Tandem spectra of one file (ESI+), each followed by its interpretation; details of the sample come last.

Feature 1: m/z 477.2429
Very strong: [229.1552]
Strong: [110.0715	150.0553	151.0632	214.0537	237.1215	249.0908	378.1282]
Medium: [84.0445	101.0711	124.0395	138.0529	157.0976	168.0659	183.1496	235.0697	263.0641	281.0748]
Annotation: Small ions: 168.0659 C8H10NO3+, 157.0976 C7H13N2O2+, 124.0395 C6H6NO2+, 110.0715 C5H8N3+, 101.0711 C4H9N2O+, 84.0445 C4H6NO+. Often a marker: 110.0715 (histidine immonium); isomers are possible. It comes off at 93 s.

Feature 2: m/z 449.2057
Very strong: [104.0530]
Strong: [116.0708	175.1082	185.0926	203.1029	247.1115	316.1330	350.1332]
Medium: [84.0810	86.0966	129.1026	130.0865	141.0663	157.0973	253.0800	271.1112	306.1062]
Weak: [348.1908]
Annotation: [M+H]+ of C18H32N4O7S; a weak lead is CSCCC(NC(=O)C(NC(=O)C(N)C(C)O)C(C)O)C(=O)N1CCCC1C(=O)O or something close to it. Class: Carboxylic acids and derivatives. It comes off at 94 s.
Possible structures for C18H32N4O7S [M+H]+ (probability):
CSCCC(NC(=O)C(NC(=O)C(N)C(C)O)C(C)O)C(=O)N1CCCC1C(=O)O, p=53%
not listed, p=47%
Peaks:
316.1330 = C13H22N3O4S+
271.1112 = C12H19N2O3S+
247.1115 = C10H19N2O3S+
203.1029 = C8H15N2O4+
185.0926 = C8H13N2O3+
175.1082 = C7H15N2O3+
157.0973 = C7H13N2O2+
141.0663 = C6H9N2O2+
130.0865 = C6H12NO2+
129.1026 = C6H13N2O+
116.0708 = C5H10NO2+
104.0530 = C4H10NS+
86.0966 = C5H12N+
84.0810 = C5H10N+

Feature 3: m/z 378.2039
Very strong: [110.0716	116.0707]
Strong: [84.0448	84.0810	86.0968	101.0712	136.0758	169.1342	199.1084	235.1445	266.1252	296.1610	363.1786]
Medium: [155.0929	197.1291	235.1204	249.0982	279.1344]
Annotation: [M+H]+ of C19H27N3O5; a weak lead is Tyr-Val-Pro, CC(C)C(NC(=O)C(N)Cc1ccc(O)cc1)C(=O)N1CCCC1C(=O)O or something close to it. Class: Carboxylic acids and derivatives. It comes off at 91 s.
Possible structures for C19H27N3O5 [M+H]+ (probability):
Tyr-Val-Pro, CC(C)C(NC(=O)C(N)Cc1ccc(O)cc1)C(=O)N1CCCC1C(=O)O, p=10%
Val-Tyr-Pro, CC(C)C(N)C(=O)NC(Cc1ccc(O)cc1)C(=O)N1CCCC1C(=O)O, p=9%
not listed, p=81%
Peaks:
363.1786 = C18H25N3O5+•
296.1610 = C14H22N3O4+
279.1344 = C14H19N2O4+
235.1445 = C13H19N2O2+
199.1084 = C9H15N2O3+
197.1291 = C10H17N2O2+
169.1342 = C9H17N2O+
136.0758 = C8H10NO+
116.0707 = C5H10NO2+
110.0716 = C5H8N3+
101.0712 = C4H9N2O+
86.0968 = C5H12N+
84.0810 = C5H10N+
84.0448 = C4H6NO+

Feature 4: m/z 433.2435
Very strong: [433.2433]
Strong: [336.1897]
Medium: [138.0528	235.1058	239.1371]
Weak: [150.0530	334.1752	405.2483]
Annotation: [M+Na]+ of C20H34N4O5; a weak lead is CC(C)C(N)C(=O)NC(C(=O)N1CCCC1C(=O)N1CCCC1C(=O)O)C(C)C or something close to it. Class: Polypeptides. It comes off at 92 s.
Possible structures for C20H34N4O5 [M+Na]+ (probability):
CC(C)C(N)C(=O)NC(C(=O)N1CCCC1C(=O)N1CCCC1C(=O)O)C(C)C, p=67%
not listed, p=33%
Peaks:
433.2433 = C20H34N4NaO5+ precursor
336.1897 = C15H27N3NaO4+
239.1371 = C10H20N2NaO3+
235.1058 = C10H16N2NaO3+
138.0528 = C5H9NNaO2+

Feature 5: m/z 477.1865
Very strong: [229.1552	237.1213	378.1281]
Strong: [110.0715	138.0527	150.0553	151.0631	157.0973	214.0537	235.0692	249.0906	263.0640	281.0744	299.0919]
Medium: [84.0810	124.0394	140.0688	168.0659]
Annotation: Small ions: 168.0659 C8H10NO3+, 157.0973 C7H13N2O2+, 124.0394 C6H6NO2+, 110.0715 C5H8N3+, 84.0810 C5H10N+. Often a marker: 110.0715 (histidine immonium); isomers are possible. It comes off at 88 s.

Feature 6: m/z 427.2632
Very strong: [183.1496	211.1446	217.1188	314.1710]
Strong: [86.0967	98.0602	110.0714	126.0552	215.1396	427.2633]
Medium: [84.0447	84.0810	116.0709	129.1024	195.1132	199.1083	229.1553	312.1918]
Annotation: Formula candidates: C22H39N2O4S+ 0.57. Top candidate: [M+H]+ of C22H38N2O4S. Under C22H39N2O4S+: assigned ions: 229.1553 C11H21N2O3+, 217.1188 C9H17N2O4+, 215.1396 C10H19N2O3+, 211.1446 C11H19N2O2+, 199.1083 C9H15N2O3+, 195.1132 C10H15N2O2+, 183.1496 C10H19N2O+, 129.1024 C6H13N2O+, 126.0552 C6H8NO2+, 116.0709 C5H10NO2+, 98.0602 C5H8NO+, 86.0967 C5H12N+, 84.0810 C5H10N+, 84.0447 C4H6NO+. It comes off at 87 s.

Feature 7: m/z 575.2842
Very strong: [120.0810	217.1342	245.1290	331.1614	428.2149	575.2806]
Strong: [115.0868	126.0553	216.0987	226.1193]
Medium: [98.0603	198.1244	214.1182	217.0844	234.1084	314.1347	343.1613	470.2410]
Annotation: Likely NC(=O)CCC(NC(=O)C1CCCN1C(=O)C1CCCN1C(=O)C(N)Cc1ccccc1)C(=O)NC(CO)C(=O)O or a close isomer (C27H38N6O8, [M+H]+). Class: Polypeptides. It comes off at 89 s.
Possible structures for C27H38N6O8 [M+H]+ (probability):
NC(=O)CCC(NC(=O)C1CCCN1C(=O)C1CCCN1C(=O)C(N)Cc1ccccc1)C(=O)NC(CO)C(=O)O, p=78%
not listed, p=22%
Peaks:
575.2806 = C27H39N6O8+ precursor
470.2410 = C24H32N5O5+
428.2149 = C18H30N5O7+
343.1613 = C14H23N4O6+
331.1614 = C13H23N4O6+
314.1347 = C13H20N3O6+
245.1290 = C14H17N2O2+
234.1084 = C8H16N3O5+
226.1193 = C10H16N3O3+
217.1342 = C13H17N2O+
217.0844 = C9H9N6O+
216.0987 = C8H14N3O4+
214.1182 = C9H16N3O3+
198.1244 = C9H16N3O2+
126.0553 = C6H8NO2+
120.0810 = C8H10N+
115.0868 = C5H11N2O+
98.0603 = C5H8NO+

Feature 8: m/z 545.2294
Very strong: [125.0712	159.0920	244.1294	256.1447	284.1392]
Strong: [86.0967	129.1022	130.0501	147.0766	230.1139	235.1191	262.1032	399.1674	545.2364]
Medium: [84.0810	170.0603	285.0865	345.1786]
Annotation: Small ions: 159.0920 C10H11N2+, 147.0766 C5H11N2O3+, 130.0501 C5H8NO3+, 129.1022 C6H13N2O+, 125.0712 C6H9N2O+, 86.0967 C5H12N+, 84.0810 C5H10N+. Often a marker: 159.0920 (tryptophan immonium), 86.0967 (leucine or isoleucine immonium); isomers are possible. It comes off at 94 s.

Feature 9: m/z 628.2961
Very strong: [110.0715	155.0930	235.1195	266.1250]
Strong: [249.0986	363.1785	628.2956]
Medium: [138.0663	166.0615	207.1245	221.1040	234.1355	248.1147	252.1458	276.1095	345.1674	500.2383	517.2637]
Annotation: Ion C27H38N11O7+, likely [M+H]+ of C27H37N11O7; structure open. It comes off at 95 s.
Possible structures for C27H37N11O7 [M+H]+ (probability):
NC(=O)CCC1NC(=O)C(Cc2cnc[nH]2)NC(=O)C2CCCN2C(=O)C(CCC(N)=O)NC(=O)C(Cc2cnc[nH]2)NC1=O (in silico), p=20%
not listed, p=80%
Peaks:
628.2956 = C27H38N11O7+ precursor
517.2637 = C22H33N10O5+
276.1095 = C12H14N5O3+
266.1250 = C11H16N5O3+
252.1458 = C11H18N5O2+
249.0986 = C11H13N4O3+
248.1147 = C11H14N5O2+
235.1195 = C11H15N4O2+
234.1355 = C11H16N5O+
221.1040 = C10H13N4O2+
207.1245 = C10H15N4O+
166.0615 = C7H8N3O2+
155.0930 = C6H11N4O+
138.0663 = C6H8N3O+
110.0715 = C5H8N3+

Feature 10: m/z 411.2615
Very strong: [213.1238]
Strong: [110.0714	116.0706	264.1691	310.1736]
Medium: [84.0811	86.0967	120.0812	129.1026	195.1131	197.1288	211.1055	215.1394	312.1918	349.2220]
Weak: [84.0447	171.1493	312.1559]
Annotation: [M+H]+ of C20H34N4O5; a weak lead is CC(C)C(N)C(=O)NC(C(=O)N1CCCC1C(=O)N1CCCC1C(=O)O)C(C)C or something close to it. It comes off at 90 s.
Possible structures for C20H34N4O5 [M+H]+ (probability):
CC(C)C(N)C(=O)NC(C(=O)N1CCCC1C(=O)N1CCCC1C(=O)O)C(C)C, p=68%
not listed, p=32%
Peaks:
312.1918 = C15H26N3O4+
215.1394 = C10H19N2O3+
213.1238 = C10H17N2O3+
197.1288 = C10H17N2O2+
195.1131 = C10H15N2O2+
129.1026 = C6H13N2O+
120.0812 = C8H10N+
116.0706 = C5H10NO2+
110.0714 = C5H8N3+
86.0967 = C5H12N+
84.0811 = C5H10N+

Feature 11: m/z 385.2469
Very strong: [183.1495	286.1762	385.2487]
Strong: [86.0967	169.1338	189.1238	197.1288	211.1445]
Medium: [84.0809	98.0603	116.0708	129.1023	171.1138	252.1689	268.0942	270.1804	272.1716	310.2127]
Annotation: Small ions: 169.1338 C9H17N2O+, 129.1023 C6H13N2O+, 116.0708 C5H10NO2+, 86.0967 C5H12N+, 84.0809 C5H10N+. Often a marker: 86.0967 (leucine or isoleucine immonium); isomers are possible. It comes off at 88 s.

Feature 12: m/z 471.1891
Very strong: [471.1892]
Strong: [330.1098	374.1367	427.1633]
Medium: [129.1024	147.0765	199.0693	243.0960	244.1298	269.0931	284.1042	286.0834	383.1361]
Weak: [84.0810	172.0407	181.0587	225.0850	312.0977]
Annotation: Likely CSCCC(NC(=O)C(NC(=O)C(N)C(C)O)C(C)O)C(=O)N1CCCC1C(=O)O or a close isomer (C18H32N4O7S, [M+Na]+). Class: Carboxylic acids and derivatives. It comes off at 92 s.
Possible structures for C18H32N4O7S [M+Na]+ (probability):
CSCCC(NC(=O)C(NC(=O)C(N)C(C)O)C(C)O)C(=O)N1CCCC1C(=O)O, p=74%
not listed, p=26%
Peaks:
471.1892 = C18H32N4NaO7S+ precursor
427.1633 = C16H28N4NaO6S+
383.1361 = C14H24N4NaO5S+
374.1367 = C13H25N3NaO6S+
330.1098 = C11H21N3NaO5S+
286.0834 = C9H17N3NaO4S+
244.1298 = C10H18N3O4+
225.0850 = C8H14N2NaO4+
199.0693 = C6H12N2NaO4+
181.0587 = C6H10N2NaO3+
172.0407 = C5H11NNaO2S+
147.0765 = C5H11N2O3+
129.1024 = C6H13N2O+
84.0810 = C5H10N+

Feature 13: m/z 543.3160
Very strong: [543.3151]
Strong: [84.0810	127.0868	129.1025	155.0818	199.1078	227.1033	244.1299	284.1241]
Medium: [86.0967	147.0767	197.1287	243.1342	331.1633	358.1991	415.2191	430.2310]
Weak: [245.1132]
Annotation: Small ions: 155.0818 C7H11N2O2+, 147.0767 C5H11N2O3+, 129.1025 C6H13N2O+, 127.0868 C6H11N2O+, 86.0967 C5H12N+, 84.0810 C5H10N+. Often a marker: 86.0967 (leucine or isoleucine immonium), 84.0810 (lysine or pipecolate immonium); isomers are possible. Formula candidates: C24H43N6O8+ 0.16. It comes off at 88 s.

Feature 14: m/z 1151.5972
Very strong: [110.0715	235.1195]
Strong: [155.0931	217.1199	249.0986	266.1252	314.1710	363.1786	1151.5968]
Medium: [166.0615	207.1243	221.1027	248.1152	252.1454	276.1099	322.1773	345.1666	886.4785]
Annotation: Small ions: 155.0931 C6H11N4O+, 110.0715 C5H8N3+. Often a marker: 110.0715 (histidine immonium); isomers are possible. It comes off at 96 s.

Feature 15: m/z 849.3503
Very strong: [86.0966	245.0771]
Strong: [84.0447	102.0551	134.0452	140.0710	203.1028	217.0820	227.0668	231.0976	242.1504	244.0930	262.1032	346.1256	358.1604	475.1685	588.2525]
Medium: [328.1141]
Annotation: Ion C33H53N8O18+, likely [M+H]+ of C33H52N8O18; structure open. It comes off at 90 s.
Peaks:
328.1141 = C13H18N3O7+
262.1032 = C9H16N3O6+
245.0771 = C9H13N2O6+
244.0930 = C9H14N3O5+
242.1504 = C11H20N3O3+
231.0976 = C9H15N2O5+
227.0668 = C9H11N2O5+
217.0820 = C8H13N2O5+
203.1028 = C8H15N2O4+
140.0710 = C7H10NO2+
134.0452 = C4H8NO4+
102.0551 = C4H8NO2+
86.0966 = C5H12N+
84.0447 = C4H6NO+

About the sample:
Species: Bacillus subtilis
MS platform: Q Exactive
Preparation in this study: Extracts of B. subtilis analysed by LC-MS/MS on a Q Exactive; features processed with MZmine2 and Ion Identity Networking.
Genotype: surfactin (srf) cluster knockout
Title: IIN - Bacillus subtilis delta-SRF
Tags: Metabolomics, Surfactine, Bacillus subtilis, Ion Identity Networking
